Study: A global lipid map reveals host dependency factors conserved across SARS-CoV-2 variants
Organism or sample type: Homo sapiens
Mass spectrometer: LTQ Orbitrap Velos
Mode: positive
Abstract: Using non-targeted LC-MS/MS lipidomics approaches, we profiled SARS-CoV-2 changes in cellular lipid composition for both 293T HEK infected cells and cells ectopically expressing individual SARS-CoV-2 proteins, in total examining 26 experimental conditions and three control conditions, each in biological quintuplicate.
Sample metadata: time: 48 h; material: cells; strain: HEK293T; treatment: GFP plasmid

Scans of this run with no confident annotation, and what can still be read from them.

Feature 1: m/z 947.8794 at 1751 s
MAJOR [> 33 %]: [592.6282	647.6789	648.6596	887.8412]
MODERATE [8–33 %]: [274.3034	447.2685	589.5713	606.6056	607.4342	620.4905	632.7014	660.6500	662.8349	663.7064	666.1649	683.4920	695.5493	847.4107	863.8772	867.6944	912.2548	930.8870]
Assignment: Tentative composition C59H115N2O6+. This ion alone may not settle the call.

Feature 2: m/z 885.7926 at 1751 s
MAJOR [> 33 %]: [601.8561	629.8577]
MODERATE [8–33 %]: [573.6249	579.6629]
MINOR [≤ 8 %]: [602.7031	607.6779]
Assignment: Ion formula C55H106NaO6+; adduct and structure open. A better scan would help confirm this. Much of the strong signal is not assigned to this ion.

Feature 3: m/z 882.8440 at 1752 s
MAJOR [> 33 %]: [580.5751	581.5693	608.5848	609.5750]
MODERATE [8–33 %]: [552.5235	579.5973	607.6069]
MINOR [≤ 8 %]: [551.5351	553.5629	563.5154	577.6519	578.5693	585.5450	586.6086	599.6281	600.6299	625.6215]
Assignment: Tentative composition C55H110NO6+. What was isolated is the M+2 isotope of that ion.

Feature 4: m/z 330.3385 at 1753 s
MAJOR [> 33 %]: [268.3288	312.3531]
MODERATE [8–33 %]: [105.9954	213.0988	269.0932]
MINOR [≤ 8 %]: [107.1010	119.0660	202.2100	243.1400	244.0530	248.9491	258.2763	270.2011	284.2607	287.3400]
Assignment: Tentative composition C20H44NO2+. Much of the strong signal is not assigned to this ion.

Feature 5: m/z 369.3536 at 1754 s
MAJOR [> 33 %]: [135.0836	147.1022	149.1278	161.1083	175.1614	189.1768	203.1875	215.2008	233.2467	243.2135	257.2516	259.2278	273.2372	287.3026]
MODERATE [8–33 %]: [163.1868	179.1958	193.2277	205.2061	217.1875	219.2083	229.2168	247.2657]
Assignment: Ion formula C27H45+; adduct and structure open. A better scan would help confirm this. Much of the strong signal is not assigned to this ion.

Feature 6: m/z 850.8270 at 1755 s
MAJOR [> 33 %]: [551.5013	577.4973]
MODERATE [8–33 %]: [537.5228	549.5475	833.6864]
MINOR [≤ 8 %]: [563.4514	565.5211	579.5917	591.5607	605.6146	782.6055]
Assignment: Tentative composition C54H108NO5+. Much of the strong signal is not assigned to this ion.

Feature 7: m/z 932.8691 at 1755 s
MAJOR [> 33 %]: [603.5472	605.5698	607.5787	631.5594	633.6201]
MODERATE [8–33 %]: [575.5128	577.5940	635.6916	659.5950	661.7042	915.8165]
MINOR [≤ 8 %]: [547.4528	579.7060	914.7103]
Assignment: Ion formula C59H114NO6+; adduct and structure open.

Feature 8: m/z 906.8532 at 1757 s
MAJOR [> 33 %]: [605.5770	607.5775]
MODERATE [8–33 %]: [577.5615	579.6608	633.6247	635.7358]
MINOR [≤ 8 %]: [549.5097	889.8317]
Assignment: Ion formula C57H112NO6+; adduct and structure open.
